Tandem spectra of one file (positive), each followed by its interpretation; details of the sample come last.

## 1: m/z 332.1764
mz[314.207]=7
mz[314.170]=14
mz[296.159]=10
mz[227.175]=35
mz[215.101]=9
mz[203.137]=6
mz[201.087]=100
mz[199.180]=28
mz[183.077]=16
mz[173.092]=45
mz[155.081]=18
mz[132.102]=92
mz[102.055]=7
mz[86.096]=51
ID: Small ions: 102.055 C4H8NO2+, 86.096 C5H12N+. Commonly read as 86.096 (leucine or isoleucine immonium), though other structures fit. Formula: undetermined. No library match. tR 118 s.

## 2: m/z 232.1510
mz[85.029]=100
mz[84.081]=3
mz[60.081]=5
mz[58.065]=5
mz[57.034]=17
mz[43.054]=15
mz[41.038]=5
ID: Small ions: 60.081 C3H10N+. Formula: undetermined. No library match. tR 119 s.

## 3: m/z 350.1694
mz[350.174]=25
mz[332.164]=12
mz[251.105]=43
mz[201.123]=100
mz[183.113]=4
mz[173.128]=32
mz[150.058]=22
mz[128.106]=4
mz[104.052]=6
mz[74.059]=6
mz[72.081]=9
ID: Small ions: 74.059 C3H8NO+, 72.081 C4H10N+. Formula candidates: C17H24N3O5+, score 0.25. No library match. tR 123 s.

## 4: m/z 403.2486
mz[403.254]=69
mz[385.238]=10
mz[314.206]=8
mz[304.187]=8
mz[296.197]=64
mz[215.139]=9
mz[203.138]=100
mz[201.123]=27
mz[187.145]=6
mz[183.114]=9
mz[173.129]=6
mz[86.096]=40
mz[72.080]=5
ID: Small ions: 86.096 C5H12N+, 72.080 C4H10N+. Commonly read as 86.096 (leucine or isoleucine immonium), though other structures fit. Formula: undetermined. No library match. tR 128 s.

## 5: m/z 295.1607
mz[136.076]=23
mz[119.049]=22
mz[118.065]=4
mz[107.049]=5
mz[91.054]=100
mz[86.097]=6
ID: Small ions: 136.076 C8H10NO+, 91.054 C7H7+, 86.097 C5H12N+. Commonly read as 136.076 (tyrosine immonium), 91.054 (benzyl or tropylium), though other structures fit. Formula candidates: C10H23N4O6+, score 0.44. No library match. tR 135 s.

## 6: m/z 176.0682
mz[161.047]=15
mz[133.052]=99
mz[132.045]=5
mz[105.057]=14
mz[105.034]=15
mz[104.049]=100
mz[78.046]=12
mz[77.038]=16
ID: Small ions: 104.049 C7H6N+, 77.038 C6H5+. Formula: undetermined. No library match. tR 136 s.

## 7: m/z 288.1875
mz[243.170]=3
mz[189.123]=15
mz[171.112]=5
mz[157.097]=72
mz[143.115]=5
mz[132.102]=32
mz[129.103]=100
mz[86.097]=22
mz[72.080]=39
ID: Small ions: 86.097 C5H12N+, 72.080 C4H10N+. Commonly read as 86.097 (leucine or isoleucine immonium), though other structures fit. Formula: undetermined. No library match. tR 140 s.

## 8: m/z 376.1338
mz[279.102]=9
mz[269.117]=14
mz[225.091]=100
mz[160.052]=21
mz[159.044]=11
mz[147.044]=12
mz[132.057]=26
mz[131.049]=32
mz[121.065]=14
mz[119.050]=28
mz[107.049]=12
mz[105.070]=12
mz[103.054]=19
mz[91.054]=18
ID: Reads as calcium adduct ion (CaC14H28N2O5S+). tR 143 s.

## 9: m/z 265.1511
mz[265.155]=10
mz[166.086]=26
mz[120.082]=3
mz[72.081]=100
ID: Ion C14H21N2O3+, likely [M+H]+ of C14H20N2O3; structure open. tR 146 s.
Possible structures for C14H20N2O3 [M+H]+ (probability): Valylphenylalanine, CC(C)C(N)C(=O)NC(Cc1ccccc1)C(=O)O 25% | other 75%
Peaks: 72.081: C4H10N+ | 166.086: C9H12NO2+ | 265.155: C14H21N2O3+ precursor

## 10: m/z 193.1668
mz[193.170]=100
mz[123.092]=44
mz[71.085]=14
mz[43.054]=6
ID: Ion C12H21N2+, likely [M+H]+ of C12H20N2; structure open. tR 151 s.
Peaks: 43.054: C3H7+ | 71.085: C5H11+ | 123.092: C7H11N2+ | 193.170: C12H21N2+ precursor

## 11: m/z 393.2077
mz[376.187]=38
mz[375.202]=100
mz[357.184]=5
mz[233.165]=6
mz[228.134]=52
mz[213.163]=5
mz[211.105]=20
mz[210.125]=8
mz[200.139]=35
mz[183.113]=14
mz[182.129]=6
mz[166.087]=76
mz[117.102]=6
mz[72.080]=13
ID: Small ions: 117.102 C5H13N2O+, 72.080 C4H10N+. Formula: undetermined. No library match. tR 155 s.

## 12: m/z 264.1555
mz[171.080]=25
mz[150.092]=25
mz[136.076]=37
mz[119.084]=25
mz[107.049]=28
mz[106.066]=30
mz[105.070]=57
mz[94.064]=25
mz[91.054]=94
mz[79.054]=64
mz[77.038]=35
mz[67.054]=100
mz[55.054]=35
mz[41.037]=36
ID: Small ions: 106.066 C7H8N+, 79.054 C6H7+, 67.054 C5H7+, 55.054 C4H7+, 41.037 C3H5+. Formula: undetermined. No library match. tR 163 s.

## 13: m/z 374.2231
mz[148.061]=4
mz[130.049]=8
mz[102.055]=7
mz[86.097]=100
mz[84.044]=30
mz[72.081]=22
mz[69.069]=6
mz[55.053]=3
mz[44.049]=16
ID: Small ions: 130.049 C5H8NO3+, 102.055 C4H8NO2+, 86.097 C5H12N+, 84.044 C4H6NO+, 72.081 C4H10N+, 69.069 C5H9+, 44.049 C2H6N+. Commonly read as 86.097 (leucine or isoleucine immonium), 84.044 (glutamate or glutamine fragment), though other structures fit. Formula: undetermined. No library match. tR 168 s.

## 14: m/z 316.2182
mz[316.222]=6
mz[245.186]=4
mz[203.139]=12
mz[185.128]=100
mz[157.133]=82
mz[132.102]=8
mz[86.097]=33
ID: Small ions: 86.097 C5H12N+. Commonly read as 86.097 (leucine or isoleucine immonium), though other structures fit. Formula: undetermined. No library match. tR 170 s.

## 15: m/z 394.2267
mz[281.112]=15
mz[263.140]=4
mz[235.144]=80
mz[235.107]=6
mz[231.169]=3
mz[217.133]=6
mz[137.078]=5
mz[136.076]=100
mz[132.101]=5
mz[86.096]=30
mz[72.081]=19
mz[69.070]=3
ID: Small ions: 136.076 C8H10NO+, 86.096 C5H12N+, 72.081 C4H10N+. Commonly read as 136.076 (tyrosine immonium), 86.096 (leucine or isoleucine immonium), though other structures fit. Formula: undetermined. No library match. tR 175 s.

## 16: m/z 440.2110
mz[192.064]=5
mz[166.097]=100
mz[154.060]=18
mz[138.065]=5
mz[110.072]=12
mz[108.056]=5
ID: Formula: undetermined. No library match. tR 177 s.

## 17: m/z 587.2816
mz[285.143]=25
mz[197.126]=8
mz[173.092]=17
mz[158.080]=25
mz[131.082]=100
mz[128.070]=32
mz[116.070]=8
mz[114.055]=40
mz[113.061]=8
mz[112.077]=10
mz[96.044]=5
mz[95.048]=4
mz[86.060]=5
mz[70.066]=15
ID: Small ions: 116.070 C5H10NO2+, 114.055 C5H8NO2+, 112.077 C6H10NO+, 86.060 C4H8NO+, 70.066 C4H8N+. Commonly read as 70.066 (proline immonium), though other structures fit. Formula: undetermined. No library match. tR 179 s.

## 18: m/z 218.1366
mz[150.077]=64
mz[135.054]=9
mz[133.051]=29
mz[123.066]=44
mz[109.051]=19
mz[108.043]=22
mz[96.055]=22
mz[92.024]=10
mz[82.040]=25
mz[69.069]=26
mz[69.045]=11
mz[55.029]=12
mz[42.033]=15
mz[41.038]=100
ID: Small ions: 96.055 C4H6N3+, 69.069 C5H9+, 69.045 C3H5N2+, 55.029 C2H3N2+, 42.033 C2H4N+, 41.038 C3H5+. Formula: undetermined. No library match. tR 180 s.

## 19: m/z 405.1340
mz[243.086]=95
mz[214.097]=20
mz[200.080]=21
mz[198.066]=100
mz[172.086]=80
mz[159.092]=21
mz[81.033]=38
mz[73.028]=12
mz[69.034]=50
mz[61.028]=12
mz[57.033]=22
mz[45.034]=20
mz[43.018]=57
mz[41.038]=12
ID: Small ions: 73.028 C3H5O2+, 69.034 C4H5O+, 61.028 C2H5O2+, 57.033 C3H5O+, 45.034 C2H5O+, 43.018 C2H3O+, 41.038 C3H5+. Formula: undetermined. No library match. tR 182 s.

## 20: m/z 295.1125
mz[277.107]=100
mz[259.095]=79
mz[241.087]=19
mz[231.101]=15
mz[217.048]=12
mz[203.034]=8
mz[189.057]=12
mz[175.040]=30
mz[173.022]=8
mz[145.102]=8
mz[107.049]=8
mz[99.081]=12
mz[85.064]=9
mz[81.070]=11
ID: Small ions: 145.102 C11H13+, 99.081 C6H11O+, 81.070 C6H9+. Formula: undetermined. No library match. tR 186 s.

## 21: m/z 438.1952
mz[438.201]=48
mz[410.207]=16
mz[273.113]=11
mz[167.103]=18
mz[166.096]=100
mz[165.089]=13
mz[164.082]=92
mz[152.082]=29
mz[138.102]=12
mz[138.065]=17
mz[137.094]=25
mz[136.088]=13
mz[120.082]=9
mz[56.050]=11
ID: Small ions: 138.102 C7H12N3+, 138.065 C6H8N3O+, 56.050 C3H6N+. Formula: undetermined. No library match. tR 188 s.

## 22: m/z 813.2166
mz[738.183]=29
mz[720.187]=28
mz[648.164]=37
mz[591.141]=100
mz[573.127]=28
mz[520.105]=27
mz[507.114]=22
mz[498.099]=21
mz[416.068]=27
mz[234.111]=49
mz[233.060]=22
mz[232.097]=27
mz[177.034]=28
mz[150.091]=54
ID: Losses from the precursor: C2H5NO2 to 738.183. Formula: undetermined. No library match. tR 191 s.

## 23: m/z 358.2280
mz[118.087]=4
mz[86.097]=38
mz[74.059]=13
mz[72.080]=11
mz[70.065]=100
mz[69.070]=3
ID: Small ions: 86.097 C5H12N+, 74.059 C3H8NO+, 72.080 C4H10N+, 70.065 C4H8N+. Commonly read as 86.097 (leucine or isoleucine immonium), 70.065 (proline immonium), though other structures fit. Formula: undetermined. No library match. tR 193 s.

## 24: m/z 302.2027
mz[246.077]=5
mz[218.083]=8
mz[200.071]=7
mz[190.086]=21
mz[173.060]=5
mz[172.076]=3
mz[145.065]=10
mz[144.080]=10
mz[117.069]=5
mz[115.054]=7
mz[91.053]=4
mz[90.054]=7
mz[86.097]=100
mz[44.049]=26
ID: Small ions: 90.054 C3H8NO2+, 86.097 C5H12N+, 44.049 C2H6N+. Commonly read as 86.097 (leucine or isoleucine immonium), though other structures fit. Formula: undetermined. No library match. tR 194 s.

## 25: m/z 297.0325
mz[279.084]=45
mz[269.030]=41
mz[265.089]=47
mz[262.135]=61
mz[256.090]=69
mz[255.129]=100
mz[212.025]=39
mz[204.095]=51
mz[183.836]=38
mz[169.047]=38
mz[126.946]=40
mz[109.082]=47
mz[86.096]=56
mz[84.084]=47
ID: Small ions: 86.096 C5H12N+. Commonly read as 86.096 (leucine or isoleucine immonium), though other structures fit. Formula: undetermined. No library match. tR 197 s.

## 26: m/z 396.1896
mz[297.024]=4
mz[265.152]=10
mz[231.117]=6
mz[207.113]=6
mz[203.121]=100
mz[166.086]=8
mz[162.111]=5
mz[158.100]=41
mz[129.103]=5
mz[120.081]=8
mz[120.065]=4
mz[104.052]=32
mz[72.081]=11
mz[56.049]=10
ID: Small ions: 120.081 C8H10N+, 72.081 C4H10N+, 56.049 C3H6N+. Formula: undetermined. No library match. tR 197 s.

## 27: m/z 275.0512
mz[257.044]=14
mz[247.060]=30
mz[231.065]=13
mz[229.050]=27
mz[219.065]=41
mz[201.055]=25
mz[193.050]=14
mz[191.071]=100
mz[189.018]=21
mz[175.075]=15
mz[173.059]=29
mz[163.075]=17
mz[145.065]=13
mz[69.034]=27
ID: Small ions: 69.034 C4H5O+. Formula: undetermined. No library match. tR 198 s.

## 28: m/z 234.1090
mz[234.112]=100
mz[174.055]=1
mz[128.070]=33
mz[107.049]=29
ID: Ion C13H16NO3+, likely [M+H]+ of C13H15NO3; structure open. tR 200 s.
Peaks: 107.049: C7H7O+ | 128.070: C6H10NO2+ | 234.112: C13H16NO3+ precursor

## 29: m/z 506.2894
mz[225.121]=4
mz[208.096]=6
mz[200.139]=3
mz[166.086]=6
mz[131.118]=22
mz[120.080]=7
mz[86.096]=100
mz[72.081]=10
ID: Small ions: 131.118 C6H15N2O+, 120.080 C8H10N+, 86.096 C5H12N+, 72.081 C4H10N+. Commonly read as 86.096 (leucine or isoleucine immonium), though other structures fit. Formula: undetermined. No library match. tR 200 s.

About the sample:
Source: Penicillium atrosanguineum
MS platform: 6545 Q-TOF LC/MS
Preparation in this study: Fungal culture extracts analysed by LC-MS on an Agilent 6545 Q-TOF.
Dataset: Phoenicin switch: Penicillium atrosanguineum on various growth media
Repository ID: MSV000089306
